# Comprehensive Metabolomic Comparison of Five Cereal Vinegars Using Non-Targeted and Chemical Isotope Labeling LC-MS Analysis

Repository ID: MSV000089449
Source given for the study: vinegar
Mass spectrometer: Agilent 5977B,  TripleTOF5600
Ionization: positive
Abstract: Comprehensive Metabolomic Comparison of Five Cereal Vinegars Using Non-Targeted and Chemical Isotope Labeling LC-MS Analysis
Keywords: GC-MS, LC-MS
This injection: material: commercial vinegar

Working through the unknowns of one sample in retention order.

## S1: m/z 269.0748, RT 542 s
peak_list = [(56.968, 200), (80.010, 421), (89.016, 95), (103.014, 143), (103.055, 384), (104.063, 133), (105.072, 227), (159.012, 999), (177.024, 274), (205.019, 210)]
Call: By mass alone: 103.055 C8H7+.

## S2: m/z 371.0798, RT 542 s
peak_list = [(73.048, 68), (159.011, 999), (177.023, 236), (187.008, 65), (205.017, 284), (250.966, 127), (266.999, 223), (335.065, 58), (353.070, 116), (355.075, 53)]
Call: Probably not a sample metabolite as such: iron adduct ion, FeC18H21NO4+.

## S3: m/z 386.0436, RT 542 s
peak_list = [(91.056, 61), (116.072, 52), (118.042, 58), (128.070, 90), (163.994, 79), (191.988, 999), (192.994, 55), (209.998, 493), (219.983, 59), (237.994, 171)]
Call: Candidate ion formulas, none certain: C15H11F3N3O4S+ (78% of fragment height).

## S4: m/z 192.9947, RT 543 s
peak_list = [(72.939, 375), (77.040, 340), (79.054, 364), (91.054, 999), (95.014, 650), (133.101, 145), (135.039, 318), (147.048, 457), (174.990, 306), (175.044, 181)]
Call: By mass alone: 95.014 C5H3O2+.

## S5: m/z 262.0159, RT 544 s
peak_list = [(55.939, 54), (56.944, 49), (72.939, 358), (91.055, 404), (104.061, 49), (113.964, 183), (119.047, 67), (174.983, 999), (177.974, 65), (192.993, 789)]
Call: Likely metal adduct ion.

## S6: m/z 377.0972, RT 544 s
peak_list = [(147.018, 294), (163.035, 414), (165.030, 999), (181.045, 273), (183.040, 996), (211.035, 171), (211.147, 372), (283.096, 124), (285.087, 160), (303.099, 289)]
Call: Neutral losses: C2H2O3 to 303.099. Candidate ion formulas, none certain: C17H17N2O8+ (76% of fragment height).

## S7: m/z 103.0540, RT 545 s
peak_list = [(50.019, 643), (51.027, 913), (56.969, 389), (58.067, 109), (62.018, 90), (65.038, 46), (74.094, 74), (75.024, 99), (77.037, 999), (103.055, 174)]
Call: Best ion formula, uncertain: C8H7+. This spectrum alone may not be enough to confirm it. Some main peaks are unassigned, so the spectrum may be mixed.

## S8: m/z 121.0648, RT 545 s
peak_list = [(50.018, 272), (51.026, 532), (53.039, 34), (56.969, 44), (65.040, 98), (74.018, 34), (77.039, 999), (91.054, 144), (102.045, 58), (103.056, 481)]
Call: Neutral losses: H2O to 103.056, CH2O to 91.054. By mass alone: 91.054 C7H7+, 77.039 C6H5+.

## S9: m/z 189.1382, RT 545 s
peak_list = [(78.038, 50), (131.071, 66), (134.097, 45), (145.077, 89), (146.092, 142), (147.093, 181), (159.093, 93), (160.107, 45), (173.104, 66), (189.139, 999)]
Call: Best ion formula, uncertain: C12H17N2+.

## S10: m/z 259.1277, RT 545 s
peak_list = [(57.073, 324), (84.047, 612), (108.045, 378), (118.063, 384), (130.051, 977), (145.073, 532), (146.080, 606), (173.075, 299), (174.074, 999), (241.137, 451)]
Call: Unknown.

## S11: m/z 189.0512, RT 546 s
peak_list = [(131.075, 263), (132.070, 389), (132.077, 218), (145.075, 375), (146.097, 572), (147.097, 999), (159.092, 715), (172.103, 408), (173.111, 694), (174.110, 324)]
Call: Unassigned.

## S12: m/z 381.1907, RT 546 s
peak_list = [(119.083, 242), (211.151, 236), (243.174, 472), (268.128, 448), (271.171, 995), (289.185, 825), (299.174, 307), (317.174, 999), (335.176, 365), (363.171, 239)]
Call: Neutral losses: CH2O2 + H2O to 317.174.

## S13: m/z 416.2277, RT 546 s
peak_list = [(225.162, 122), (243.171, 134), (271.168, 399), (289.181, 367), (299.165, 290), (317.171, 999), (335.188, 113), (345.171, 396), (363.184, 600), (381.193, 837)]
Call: Likely formula C20H30O8 ([M+NH4]+, ion C20H34NO8+).
Fragment ions: 271.168 = C18H23O2+ | 289.181 = C18H25O3+ | 299.165 = C19H23O3+ | 335.188 = C19H27O5+ loss of CH7NO3 | 345.171 = C20H25O5+ loss of H9NO3 | 381.193 = C20H29O7+ loss of H2O + NH3

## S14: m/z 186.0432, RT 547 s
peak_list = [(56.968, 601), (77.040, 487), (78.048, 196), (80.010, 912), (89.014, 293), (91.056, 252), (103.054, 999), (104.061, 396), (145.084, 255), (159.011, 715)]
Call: Not annotated.

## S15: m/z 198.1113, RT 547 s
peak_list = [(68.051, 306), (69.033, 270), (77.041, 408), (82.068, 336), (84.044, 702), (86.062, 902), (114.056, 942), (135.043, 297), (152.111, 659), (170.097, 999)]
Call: Best ion formula, uncertain: C10H16NO3+. This spectrum alone may not be enough to confirm it. Some main peaks are unassigned, so the spectrum may be mixed.

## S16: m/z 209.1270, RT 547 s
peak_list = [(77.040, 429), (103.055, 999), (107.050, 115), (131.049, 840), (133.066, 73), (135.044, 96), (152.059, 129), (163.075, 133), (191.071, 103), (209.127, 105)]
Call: Best ion formula, uncertain: C11H17N2O2+.
Fragment ions: 103.055 = C8H7+ | 107.050 = C7H7O+ | 131.049 = C9H7O+ loss of C2H10N2O | 133.066 = C9H9O+ loss of C2H8N2O | 135.044 = C8H7O2+ loss of C3H10N2 | 152.059 = C7H8N2O2+• | 163.075 = C10H11O2+ loss of CH6N2 | 209.127 = C11H17N2O2+ precursor

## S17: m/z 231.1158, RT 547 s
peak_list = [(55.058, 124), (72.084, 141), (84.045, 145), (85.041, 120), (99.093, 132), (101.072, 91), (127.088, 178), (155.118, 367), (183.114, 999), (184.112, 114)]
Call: Best ion formula, uncertain: C10H19N2O2S+. This spectrum alone may not be enough to confirm it.
Fragment ions: 84.045 = C4H6NO+ | 85.041 = C3H5N2O+ | 101.072 = C4H9N2O+ | 155.118 = C8H15N2O+ loss of C2H4OS | 183.114 = C9H15N2O2+ loss of CH4S
Ranked candidates for C10H18N2O2S [M+H]+: 3-(2-methylsulfanylethyl)-6-propan-2-ylpiperazine-2,5-dione, CSCCC1NC(=O)C(C(C)C)NC1=O, p=0.51 | not listed, p=0.49

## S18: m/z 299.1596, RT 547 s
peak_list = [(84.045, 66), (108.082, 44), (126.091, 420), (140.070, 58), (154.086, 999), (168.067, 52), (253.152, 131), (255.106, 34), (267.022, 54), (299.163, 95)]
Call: Likely formula C14H22N2O5 ([M+H]+, ion C14H23N2O5+).
Fragment ions: 84.045 = C4H6NO+ | 126.091 = C7H12NO+ | 140.070 = C7H10NO2+ | 154.086 = C8H12NO2+ | 168.067 = C8H10NO3+ | 299.163 = C14H23N2O5+ precursor

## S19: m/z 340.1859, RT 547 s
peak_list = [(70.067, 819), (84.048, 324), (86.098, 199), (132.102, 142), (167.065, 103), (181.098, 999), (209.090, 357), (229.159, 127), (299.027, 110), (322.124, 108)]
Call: Composition C16H26N3O5+; not identified further. Another ion of the same compound would help confirm this.

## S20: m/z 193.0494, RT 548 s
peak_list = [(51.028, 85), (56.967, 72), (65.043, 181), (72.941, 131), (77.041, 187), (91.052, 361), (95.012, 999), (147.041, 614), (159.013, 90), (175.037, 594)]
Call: Best ion formula, uncertain: C10H9O4+. This spectrum alone may not be enough to confirm it.

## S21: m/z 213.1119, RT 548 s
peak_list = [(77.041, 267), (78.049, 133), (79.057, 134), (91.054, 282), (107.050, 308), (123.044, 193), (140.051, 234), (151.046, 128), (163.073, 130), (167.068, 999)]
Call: Likely formula C11H16O4 ([M+H]+, ion C11H17O4+). Some main peaks are unassigned, so the spectrum may be mixed.

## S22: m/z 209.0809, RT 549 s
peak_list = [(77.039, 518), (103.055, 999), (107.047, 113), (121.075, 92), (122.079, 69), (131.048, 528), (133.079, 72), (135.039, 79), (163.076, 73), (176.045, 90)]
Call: Best ion formula, uncertain: C11H13O4+. This spectrum alone may not be enough to confirm it.
Fragment ions: 77.039 = C6H5+ | 103.055 = C8H7+ | 131.048 = C9H7O+ loss of C2H6O3 | 163.076 = C10H11O2+ loss of CH2O2
Ranked candidates: 5-(3,4-Dihydroxybenzyl)-4,5-dihydrofuran-2(3H)-one, O=C1CCC(Cc2ccc(O)c(O)c2)O1 as [M+H]+, p=0.11 | 4-Hydroxy-(3',4'-dihydroxyphenyl)-valeric acid, O=C(O)CCC(O)Cc1ccc(O)c(O)c1 as [M+H-H2O]+, p=0.03 | not listed, p=0.86

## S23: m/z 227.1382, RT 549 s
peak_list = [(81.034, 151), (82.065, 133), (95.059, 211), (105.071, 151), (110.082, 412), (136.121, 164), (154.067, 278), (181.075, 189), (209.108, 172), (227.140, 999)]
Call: By mass alone: 82.065 C5H8N+, 81.034 C5H5O+.

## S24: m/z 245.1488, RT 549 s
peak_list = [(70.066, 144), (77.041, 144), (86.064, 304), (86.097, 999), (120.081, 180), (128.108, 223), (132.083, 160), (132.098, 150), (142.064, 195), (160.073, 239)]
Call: Best ion formula, uncertain: C11H21N2O4+. Class: Carboxylic acids and derivatives.
Fragment ions: 70.066 = C4H8N+ | 86.097 = C5H12N+ | 120.081 = C8H10N+ | 128.108 = C7H14NO+ | 142.064 = C10H8N+

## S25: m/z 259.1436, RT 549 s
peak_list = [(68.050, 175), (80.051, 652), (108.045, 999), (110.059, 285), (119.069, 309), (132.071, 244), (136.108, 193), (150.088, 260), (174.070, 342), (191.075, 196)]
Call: By mass alone: 68.050 C4H6N+.

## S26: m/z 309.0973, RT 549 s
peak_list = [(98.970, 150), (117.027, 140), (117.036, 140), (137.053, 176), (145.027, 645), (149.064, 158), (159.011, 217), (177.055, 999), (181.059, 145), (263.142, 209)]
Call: Likely formula C15H16O7 ([M+H]+, ion C15H17O7+).

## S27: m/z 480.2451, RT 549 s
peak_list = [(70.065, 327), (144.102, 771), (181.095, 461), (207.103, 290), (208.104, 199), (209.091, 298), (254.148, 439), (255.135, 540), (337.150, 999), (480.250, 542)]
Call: By mass alone: 70.065 C4H8N+. Commonly read as 70.065 (proline immonium), though other structures fit.

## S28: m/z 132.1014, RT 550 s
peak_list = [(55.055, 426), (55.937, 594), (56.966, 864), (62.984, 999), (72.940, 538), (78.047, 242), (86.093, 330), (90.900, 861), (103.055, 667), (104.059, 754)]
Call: Likely formula C6H13NO2 ([M+H]+, ion C6H14NO2+). Some main peaks are unassigned, so the spectrum may be mixed.

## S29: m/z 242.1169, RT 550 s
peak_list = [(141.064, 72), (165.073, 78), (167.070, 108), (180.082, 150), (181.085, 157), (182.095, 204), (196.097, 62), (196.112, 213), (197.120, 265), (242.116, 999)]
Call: Likely formula C15H15NO2 ([M+H]+, ion C15H16NO2+).

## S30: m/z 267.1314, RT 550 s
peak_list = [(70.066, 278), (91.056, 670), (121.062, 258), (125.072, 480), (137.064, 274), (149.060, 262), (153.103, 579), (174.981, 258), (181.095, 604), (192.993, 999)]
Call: By mass alone: 153.103 C8H13N2O+, 70.066 C4H8N+. Commonly read as 70.066 (proline immonium), though other structures fit.

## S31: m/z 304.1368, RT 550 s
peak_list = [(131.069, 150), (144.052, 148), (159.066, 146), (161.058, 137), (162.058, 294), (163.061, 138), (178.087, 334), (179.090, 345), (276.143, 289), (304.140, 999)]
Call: Neutral losses: CO to 276.143.

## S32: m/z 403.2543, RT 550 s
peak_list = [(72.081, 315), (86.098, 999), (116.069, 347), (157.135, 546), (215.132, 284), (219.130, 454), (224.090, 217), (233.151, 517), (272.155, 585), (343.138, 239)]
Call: By mass alone: 86.098 C5H12N+, 72.081 C4H10N+. Commonly read as 86.098 (leucine or isoleucine immonium), though other structures fit.

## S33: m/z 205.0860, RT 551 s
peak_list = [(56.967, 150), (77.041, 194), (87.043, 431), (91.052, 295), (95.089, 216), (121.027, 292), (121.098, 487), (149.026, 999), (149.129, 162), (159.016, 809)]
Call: Best ion formula, uncertain: C12H13O3+. This spectrum alone may not be enough to confirm it. Some main peaks are unassigned, so the spectrum may be mixed.

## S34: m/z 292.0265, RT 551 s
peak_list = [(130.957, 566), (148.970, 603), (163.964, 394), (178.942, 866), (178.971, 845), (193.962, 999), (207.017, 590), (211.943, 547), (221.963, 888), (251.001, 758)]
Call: Likely inorganic or metal-containing ion. This scan alone may not settle the call.
